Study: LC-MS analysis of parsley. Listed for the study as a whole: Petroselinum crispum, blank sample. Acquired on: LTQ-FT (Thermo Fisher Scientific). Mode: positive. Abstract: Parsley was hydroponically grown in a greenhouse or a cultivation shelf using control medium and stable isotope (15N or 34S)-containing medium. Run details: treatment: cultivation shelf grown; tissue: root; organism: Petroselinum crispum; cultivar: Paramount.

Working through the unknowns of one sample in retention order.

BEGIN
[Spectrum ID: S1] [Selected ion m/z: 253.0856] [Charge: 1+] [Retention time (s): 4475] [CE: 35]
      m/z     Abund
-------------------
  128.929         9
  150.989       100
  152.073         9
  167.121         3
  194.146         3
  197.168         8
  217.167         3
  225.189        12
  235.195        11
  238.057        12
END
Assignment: Best ion formula, uncertain: C16H13O3+. This scan alone may not settle the call. Some main peaks are unassigned, so the spectrum may be mixed.

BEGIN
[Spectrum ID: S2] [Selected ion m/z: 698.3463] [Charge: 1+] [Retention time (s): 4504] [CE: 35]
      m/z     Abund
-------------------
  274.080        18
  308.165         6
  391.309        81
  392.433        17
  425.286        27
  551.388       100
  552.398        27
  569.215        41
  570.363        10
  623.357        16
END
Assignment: Tentative formulas, best first: C41H52N3O3S2+ 0.15.

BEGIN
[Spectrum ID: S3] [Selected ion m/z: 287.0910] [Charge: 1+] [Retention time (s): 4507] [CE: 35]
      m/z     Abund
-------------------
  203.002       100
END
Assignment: Best ion formula, uncertain: C16H15O5+. This scan alone may not settle the call. Some main peaks are unassigned, so the spectrum may be mixed.

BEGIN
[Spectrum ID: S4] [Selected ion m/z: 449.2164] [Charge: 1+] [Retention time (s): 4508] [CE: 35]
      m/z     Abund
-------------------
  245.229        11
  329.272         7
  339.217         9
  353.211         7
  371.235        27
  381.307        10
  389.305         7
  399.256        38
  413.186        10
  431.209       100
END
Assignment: Best ion formula, uncertain: C24H33O8+.

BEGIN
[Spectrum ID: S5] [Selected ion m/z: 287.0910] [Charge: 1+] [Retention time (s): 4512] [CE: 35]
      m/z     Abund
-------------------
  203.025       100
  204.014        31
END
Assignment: Best ion formula, uncertain: C16H15O5+. This scan alone may not settle the call. Some main peaks are unassigned, so the spectrum may be mixed.

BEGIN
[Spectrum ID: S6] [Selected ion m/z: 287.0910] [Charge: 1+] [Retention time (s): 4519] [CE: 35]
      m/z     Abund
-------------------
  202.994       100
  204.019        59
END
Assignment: Best ion formula, uncertain: C16H15O5+. This scan alone may not settle the call. Some main peaks are unassigned, so the spectrum may be mixed.

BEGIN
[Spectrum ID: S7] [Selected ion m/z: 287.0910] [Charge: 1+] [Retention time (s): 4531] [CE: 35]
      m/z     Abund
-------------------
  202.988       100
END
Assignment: Best ion formula, uncertain: C16H15O5+. This scan alone may not settle the call. Some main peaks are unassigned, so the spectrum may be mixed.

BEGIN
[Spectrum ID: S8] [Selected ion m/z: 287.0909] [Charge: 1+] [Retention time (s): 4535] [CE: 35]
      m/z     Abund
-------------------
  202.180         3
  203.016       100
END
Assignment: Best ion formula, uncertain: C16H15O5+. This scan alone may not settle the call. Some main peaks are unassigned, so the spectrum may be mixed.

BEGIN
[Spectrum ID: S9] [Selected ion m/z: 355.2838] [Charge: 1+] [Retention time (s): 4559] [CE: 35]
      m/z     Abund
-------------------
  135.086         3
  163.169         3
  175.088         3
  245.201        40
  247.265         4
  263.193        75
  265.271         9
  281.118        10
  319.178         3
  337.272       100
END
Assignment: Best ion formula, uncertain: C21H39O4+. Some main peaks are unassigned, so the spectrum may be mixed.

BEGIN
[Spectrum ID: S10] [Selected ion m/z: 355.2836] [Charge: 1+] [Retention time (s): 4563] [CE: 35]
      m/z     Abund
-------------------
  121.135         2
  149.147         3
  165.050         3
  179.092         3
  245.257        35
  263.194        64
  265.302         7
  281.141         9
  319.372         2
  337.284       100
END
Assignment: Best ion formula, uncertain: C21H39O4+. This scan alone may not settle the call. Some main peaks are unassigned, so the spectrum may be mixed.

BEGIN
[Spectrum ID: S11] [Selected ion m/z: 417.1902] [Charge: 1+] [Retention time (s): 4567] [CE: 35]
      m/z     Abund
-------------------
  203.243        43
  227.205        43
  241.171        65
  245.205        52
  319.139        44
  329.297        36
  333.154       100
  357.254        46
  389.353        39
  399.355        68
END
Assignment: No annotation.

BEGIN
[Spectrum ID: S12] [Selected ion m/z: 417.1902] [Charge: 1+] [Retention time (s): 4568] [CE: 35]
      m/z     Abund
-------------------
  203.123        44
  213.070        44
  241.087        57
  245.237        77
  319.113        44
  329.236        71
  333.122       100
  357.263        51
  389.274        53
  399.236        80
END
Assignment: No confident match or formula.

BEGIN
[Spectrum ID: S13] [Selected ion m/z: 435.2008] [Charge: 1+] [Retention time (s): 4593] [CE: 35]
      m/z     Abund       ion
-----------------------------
  205.148         9
  245.213         7
  259.191         7
  309.190        34
  339.356         9
  347.220         8
  389.418         7
  399.266         7
  403.398        18
  417.189       100 C23H29O7+ loss of H2O
END
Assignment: Best ion formula, uncertain: C23H31O8+.

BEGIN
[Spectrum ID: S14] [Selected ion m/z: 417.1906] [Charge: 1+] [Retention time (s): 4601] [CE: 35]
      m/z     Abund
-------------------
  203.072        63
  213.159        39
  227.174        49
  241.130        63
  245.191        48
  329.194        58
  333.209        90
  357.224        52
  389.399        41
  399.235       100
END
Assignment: Unknown.

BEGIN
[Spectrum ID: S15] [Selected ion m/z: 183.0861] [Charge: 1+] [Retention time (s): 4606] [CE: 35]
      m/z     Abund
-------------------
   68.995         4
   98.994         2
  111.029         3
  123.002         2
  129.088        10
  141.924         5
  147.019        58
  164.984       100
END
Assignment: Best ion formula, uncertain: C6H15O6+. This scan alone may not settle the call. Some main peaks are unassigned, so the spectrum may be mixed.

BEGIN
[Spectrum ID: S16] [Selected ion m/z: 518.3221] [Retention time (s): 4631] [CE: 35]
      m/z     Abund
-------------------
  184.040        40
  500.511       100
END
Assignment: Best ion formula, uncertain: C26H49NO7P+. This scan alone may not settle the call. Some main peaks are unassigned, so the spectrum may be mixed.

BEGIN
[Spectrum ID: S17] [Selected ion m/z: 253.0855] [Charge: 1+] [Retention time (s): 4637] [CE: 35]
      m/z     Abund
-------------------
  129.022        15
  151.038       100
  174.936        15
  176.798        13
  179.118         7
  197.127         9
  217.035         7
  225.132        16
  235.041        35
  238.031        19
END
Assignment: Best ion formula, uncertain: C16H13O3+.

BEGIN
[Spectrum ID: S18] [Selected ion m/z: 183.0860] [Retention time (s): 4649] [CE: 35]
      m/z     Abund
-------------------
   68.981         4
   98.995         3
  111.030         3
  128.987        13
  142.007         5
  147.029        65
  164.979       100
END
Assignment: Best ion formula, uncertain: C6H15O6+. This scan alone may not settle the call. Some main peaks are unassigned, so the spectrum may be mixed.

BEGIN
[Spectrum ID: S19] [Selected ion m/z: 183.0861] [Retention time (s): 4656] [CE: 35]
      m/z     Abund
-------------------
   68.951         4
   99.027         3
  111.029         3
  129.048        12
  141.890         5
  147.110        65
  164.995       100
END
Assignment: Best ion formula, uncertain: C6H15O6+. Some main peaks are unassigned, so the spectrum may be mixed.

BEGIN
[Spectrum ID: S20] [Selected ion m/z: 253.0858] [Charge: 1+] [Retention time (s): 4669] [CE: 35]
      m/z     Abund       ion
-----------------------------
  103.066         6
  129.001         8
  151.054       100 C12H7+ loss of C4H6O3
  195.140         6
  197.083         8
  211.137         7
  217.096         8
  225.282        22
  235.147        41
  238.154        12
END
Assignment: Best ion formula, uncertain: C16H13O3+.

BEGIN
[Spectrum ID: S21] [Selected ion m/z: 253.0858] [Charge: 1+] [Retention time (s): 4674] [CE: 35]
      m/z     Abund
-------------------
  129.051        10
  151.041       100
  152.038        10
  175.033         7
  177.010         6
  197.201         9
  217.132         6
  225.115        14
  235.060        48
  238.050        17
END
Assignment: Best ion formula, uncertain: C16H13O3+. This scan alone may not settle the call. Some main peaks are unassigned, so the spectrum may be mixed.

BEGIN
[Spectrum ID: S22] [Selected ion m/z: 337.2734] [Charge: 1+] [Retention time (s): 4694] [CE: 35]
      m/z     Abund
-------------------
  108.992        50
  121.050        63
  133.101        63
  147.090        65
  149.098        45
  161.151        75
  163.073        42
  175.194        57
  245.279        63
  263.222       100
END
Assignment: Best ion formula, uncertain: C21H37O3+. Some main peaks are unassigned, so the spectrum may be mixed.

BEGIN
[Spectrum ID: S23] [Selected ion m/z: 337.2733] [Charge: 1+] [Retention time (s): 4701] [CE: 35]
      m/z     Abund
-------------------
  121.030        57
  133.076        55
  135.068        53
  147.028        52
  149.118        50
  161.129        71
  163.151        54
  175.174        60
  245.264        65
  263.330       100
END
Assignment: Best ion formula, uncertain: C21H37O3+. Some main peaks are unassigned, so the spectrum may be mixed.

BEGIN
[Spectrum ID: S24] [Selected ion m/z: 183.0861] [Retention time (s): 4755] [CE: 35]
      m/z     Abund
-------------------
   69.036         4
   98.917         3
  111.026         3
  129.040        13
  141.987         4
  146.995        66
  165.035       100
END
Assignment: Best ion formula, uncertain: C6H15O6+. Some main peaks are unassigned, so the spectrum may be mixed.

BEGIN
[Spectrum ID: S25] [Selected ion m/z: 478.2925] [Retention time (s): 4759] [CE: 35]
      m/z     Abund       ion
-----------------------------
  284.185         3
  300.306         3
  337.310       100 C22H41O2+ loss of CH4NO5P
  413.354         3
  415.444         4
  417.098         3
  450.381         4
  459.673         7
  460.311        62
END
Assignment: Best ion formula, uncertain: C23H45NO7P+. This scan alone may not settle the call.

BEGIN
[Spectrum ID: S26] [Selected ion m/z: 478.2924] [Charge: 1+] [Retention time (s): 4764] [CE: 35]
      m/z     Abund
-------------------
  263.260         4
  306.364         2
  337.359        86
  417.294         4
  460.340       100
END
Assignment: Best ion formula, uncertain: C23H45NO7P+. This scan alone may not settle the call. Some main peaks are unassigned, so the spectrum may be mixed.

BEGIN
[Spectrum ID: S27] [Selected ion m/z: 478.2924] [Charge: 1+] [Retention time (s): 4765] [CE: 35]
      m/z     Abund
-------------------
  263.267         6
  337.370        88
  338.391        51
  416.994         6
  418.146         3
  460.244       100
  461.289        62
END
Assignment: Best ion formula, uncertain: C23H45NO7P+. This scan alone may not settle the call. Some main peaks are unassigned, so the spectrum may be mixed.

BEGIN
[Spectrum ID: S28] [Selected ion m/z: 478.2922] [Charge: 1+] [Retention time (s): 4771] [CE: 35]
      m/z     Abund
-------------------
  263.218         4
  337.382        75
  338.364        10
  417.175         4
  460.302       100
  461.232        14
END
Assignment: Best ion formula, uncertain: C23H45NO7P+. This scan alone may not settle the call. Some main peaks are unassigned, so the spectrum may be mixed.

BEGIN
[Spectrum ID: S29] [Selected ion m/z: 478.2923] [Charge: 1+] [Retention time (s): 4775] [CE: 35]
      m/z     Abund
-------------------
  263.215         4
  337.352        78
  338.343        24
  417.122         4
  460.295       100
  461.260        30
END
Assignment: Best ion formula, uncertain: C23H45NO7P+. This scan alone may not settle the call. Some main peaks are unassigned, so the spectrum may be mixed.

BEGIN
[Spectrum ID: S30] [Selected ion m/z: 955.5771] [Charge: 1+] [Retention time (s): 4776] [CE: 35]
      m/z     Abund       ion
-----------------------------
  337.402        20
  460.302        15 C20H47NO8P+
  478.260       100 C29H36NO5+
  629.472        12 C34H65N2O8+
  825.482        27
  826.585        11
  895.524         8 C43H81N2O13P2+ loss of C3H8O
  911.725        11
  936.661         8
  937.790        21
END
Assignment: A weak lead: LPE 18:2, C23H44NO7P, [2M+H]+. This ion alone may not settle the call.

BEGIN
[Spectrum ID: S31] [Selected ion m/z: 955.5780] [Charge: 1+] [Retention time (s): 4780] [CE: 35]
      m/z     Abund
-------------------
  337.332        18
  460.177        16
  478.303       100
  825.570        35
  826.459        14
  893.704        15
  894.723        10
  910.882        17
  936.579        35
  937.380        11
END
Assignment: Best ion formula, uncertain: C46H89N2O14P2+. This ion alone may not settle the call.

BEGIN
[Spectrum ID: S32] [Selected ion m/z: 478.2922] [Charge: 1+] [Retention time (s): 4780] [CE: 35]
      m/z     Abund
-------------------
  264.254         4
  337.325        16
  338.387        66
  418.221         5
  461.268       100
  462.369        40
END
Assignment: Best ion formula, uncertain: C23H45NO7P+. This scan alone may not settle the call. Some main peaks are unassigned, so the spectrum may be mixed.

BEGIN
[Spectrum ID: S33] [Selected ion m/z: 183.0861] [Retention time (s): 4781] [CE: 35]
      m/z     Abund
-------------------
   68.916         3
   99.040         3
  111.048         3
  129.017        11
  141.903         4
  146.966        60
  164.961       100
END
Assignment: Best ion formula, uncertain: C6H15O6+. Some main peaks are unassigned, so the spectrum may be mixed.

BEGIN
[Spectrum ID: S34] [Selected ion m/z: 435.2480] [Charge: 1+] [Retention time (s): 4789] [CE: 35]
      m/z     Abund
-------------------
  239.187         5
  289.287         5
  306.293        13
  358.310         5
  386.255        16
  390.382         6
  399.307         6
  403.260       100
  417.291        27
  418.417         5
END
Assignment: Tentative formulas, best first: C23H35N2O6+ 0.10.
